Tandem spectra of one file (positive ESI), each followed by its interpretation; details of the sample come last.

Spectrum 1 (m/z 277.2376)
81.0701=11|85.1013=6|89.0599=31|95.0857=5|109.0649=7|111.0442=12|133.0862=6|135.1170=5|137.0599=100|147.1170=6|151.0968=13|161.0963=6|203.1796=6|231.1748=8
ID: Ion C15H33O4+, likely [M+H]+ of C15H32O4; structure open. Observed at 9.9 min.

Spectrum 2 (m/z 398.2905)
79.0545=24 C6H7+|81.0700=22 C6H9+|91.0543=21 C7H7+|93.0700=28 C7H9+|95.0857=27 C7H11+|99.0444=35 C5H7O2+|105.0699=23 C8H9+|107.0855=24 C8H11+|109.1012=18 C8H13+|117.0700=22 C9H9+|133.1014=21 C10H13+|159.1172=21 C12H15+|281.2480=100 C18H33O2+|380.3166=71
ID: Ion C22H40NO5+, likely [M+NH4]+ of C22H36O5; structure open. Observed at 9.8 min.

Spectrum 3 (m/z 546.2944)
81.0701=8 C6H9+|85.1013=8 C6H13+|95.0856=16 C7H11+|97.1012=6 C7H13+|109.1013=10 C8H13+|111.1169=5 C8H15+|123.1169=6 C9H15+|211.2058=24 C14H27O+|229.2164=6 C14H29O2+|285.2426=100 C17H33O3+|303.2530=11 C17H35O4+
ID: A weak lead: SQMG 14:0, C23H44O11S, [M+NH4]+. Observed at 9.9 min.

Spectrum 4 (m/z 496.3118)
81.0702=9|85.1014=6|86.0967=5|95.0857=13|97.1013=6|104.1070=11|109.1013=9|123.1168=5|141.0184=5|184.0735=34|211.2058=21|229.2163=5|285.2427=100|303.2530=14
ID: Fragments with one fitting formula: 109.1013 C8H13+, 104.1070 C5H14NO+, 97.1013 C7H13+, 95.0857 C7H11+, 85.1014 C6H13+, 81.0702 C6H9+. Observed at 10.0 min.

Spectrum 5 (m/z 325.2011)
79.0544=14 C6H7+|81.0702=17 C6H9+|91.0544=14 C7H7+|93.0700=15 C7H9+|95.0856=21 C7H11+|107.0856=17 C8H11+|119.0856=18 C9H11+|121.1012=12 C9H13+|145.1013=12 C11H13+|147.0803=15 C10H11O+|149.0960=12 C10H13O+|209.1174=100 C12H17O3+|237.1122=88 C13H17O4+ (loss of C5H12O)|269.1391=18 C14H21O5+ (loss of C4H8)
ID: Ion C18H29O5+, likely [M+H]+ of C18H28O5; structure open. Observed at 10.0 min.

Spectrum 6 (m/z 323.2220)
93.0700=8 C7H9+|107.0856=7 C8H11+|109.1013=10 C8H13+|121.1013=13 C9H13+|137.0962=10 C9H13O+|149.0963=34 C10H13O+|153.1276=6 C10H17O+|163.1119=11 C11H15O+|165.0912=7 C10H13O2+|173.1175=7 C9H17O3+|181.1225=12 C11H17O2+|189.0912=7|291.1958=100 C18H27O3+ (loss of CH4O)|323.2222=9 precursor
ID: A weak lead: FA 18:4;O2 methyl ester, C19H30O4, [M+H]+. Observed at 10.0 min.

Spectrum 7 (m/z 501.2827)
98.9843=8 H4O4P+|117.0547=100 C5H9O3+|155.0105=13 C3H8O5P+|173.0211=5 C3H10O6P+|197.0210=4 C5H10O6P+|253.0474=7 C8H14O7P+|311.2584=6 C19H35O3+|329.2690=23 C19H37O4+
ID: A weak lead: LPG 16:0;O, C22H45O10P, [M+H]+. Observed at 10.1 min.

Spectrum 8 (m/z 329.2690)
79.0545=11 C6H7+|81.0702=18 C6H9+|91.0544=13 C7H7+|93.0700=23 C7H9+|95.0856=17 C7H11+|107.0856=14 C8H11+|117.0548=73 C5H9O3+|119.0858=13 C9H11+|121.1013=14 C9H13+|135.0806=38 C9H11O+|139.0756=16 C8H11O2+|153.0912=82 C9H13O2+|181.0862=100|199.0966=66
ID: Tentative composition C19H37O4+. Observed at 10.1 min.

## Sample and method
Source given for the study: Ocean Environmental Samples
Acquired on: Q Exactive
This injection: method: Q Exactive
Project: 220420 EcoHABMBARI0421 EnvMetabOrbi
Tags: Ocean
